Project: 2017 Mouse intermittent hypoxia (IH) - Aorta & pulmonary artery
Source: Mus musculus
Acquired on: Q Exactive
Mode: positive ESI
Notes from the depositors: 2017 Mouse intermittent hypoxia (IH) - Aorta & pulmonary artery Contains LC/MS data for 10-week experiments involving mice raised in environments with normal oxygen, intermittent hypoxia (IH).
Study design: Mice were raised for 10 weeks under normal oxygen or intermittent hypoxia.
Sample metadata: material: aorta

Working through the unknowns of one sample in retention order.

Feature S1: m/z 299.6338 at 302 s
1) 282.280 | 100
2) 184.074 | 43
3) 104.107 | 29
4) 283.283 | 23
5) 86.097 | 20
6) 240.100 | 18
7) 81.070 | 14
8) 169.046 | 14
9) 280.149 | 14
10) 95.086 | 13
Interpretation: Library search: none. No formula scored well. By mass alone: 95.086 C7H11+, 86.097 C5H12N+, 81.070 C6H9+.

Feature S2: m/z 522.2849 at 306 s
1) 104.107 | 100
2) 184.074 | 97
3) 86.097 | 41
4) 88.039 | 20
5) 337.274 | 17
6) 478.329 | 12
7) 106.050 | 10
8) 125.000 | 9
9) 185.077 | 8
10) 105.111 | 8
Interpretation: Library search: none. Candidate ion formulas, none certain: C24H45NO9P+ (score 0.10, explains 85%). By mass alone: 106.050 C3H8NO3+, 104.107 C5H14NO+, 88.039 C3H6NO2+, 86.097 C5H12N+.

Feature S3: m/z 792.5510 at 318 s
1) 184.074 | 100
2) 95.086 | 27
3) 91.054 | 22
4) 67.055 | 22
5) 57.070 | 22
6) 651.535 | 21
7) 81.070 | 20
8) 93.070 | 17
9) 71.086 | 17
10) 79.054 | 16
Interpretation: Ion formula probably C45H79NO8P+. Confidence 0.85.
Fragment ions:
  m/z 57.070 C4H9+
  m/z 67.055 C5H7+
  m/z 71.086 C5H11+
  m/z 79.054 C6H7+
  m/z 81.070 C6H9+
  m/z 91.054 C7H7+
  m/z 93.070 C7H9+
  m/z 95.086 C7H11+
  m/z 184.074 C5H15NO4P+
  m/z 651.535 C43H71O4+
